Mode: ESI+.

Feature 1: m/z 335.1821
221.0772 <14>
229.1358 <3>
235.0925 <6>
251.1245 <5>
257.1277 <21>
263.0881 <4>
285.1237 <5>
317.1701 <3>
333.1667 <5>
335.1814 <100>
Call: Best ion formula, uncertain: C17H28NaO5+. This scan alone may not settle the call. Retention time: 4.4 min.

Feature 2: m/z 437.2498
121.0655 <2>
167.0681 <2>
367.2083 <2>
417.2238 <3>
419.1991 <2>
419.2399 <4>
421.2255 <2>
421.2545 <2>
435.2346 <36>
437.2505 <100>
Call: Best ion formula, uncertain: C22H38NaO7+. Retention time: 4.4 min.

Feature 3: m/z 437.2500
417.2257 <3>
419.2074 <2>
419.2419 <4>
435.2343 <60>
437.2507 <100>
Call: Best ion formula, uncertain: C22H38NaO7+. Retention time: 4.5 min.

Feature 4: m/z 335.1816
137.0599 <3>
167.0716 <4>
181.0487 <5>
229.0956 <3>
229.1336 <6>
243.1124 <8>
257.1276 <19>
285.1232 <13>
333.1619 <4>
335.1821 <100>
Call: Best ion formula, uncertain: C17H28NaO5+. This scan alone may not settle the call. Retention time: 4.5 min.

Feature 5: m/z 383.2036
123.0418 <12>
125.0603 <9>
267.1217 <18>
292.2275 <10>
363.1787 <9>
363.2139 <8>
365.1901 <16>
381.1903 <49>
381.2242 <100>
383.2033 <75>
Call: Best ion formula, uncertain: C18H32NaO7+. This scan alone may not settle the call. Retention time: 4.5 min.

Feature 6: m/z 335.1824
121.0989 <2>
137.0596 <7> = C8H9O2+
149.1037 <3>
165.0910 <3> = C10H13O2+
167.0704 <11> = C9H11O3+
181.0491 <4> = C9H9O4+
235.0945 <3>
257.1249 <2>
333.1670 <7>
335.1821 <100> = C17H28NaO5+ precursor
Call: Best ion formula, uncertain: C17H28NaO5+. Retention time: 4.5 min.
Structure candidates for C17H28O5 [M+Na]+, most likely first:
  Arteether, CCOC1OC2OC3(C)CCC4C(C)CCC(C1C)C24OO3: 0.35
  something else: 0.65

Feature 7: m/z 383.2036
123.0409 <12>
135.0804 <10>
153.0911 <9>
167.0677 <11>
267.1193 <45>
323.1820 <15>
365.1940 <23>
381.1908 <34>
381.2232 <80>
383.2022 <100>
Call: Best ion formula, uncertain: C18H32NaO7+. Retention time: 4.5 min.

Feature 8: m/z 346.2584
109.1019 <48>
125.0955 <66> = C8H13O+
140.1433 <39> = C9H18N+
142.1219 <70> = C8H16NO+
155.1065 <95> = C9H15O2+
160.1326 <74> = C8H18NO2+
196.1326 <100>
211.1319 <38>
214.1437 <37> = C11H20NO3+
346.2585 <37> = C18H36NO5+ precursor
Call: Ion C18H36NO5+, likely [M+H]+ of C18H35NO5; structure open. Retention time: 4.6 min.

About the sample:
Organism or sample type: Homo sapiens
Acquired on: maXis
Preparation in this study: C18 reversed-phase UPLC coupled to Bruker Daltonics maXis Impact QTOF mass spectrometer.
Study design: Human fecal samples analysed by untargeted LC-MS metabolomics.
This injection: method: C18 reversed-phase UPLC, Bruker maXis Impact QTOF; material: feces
Dataset: ONR - Human- QTOF
Accession: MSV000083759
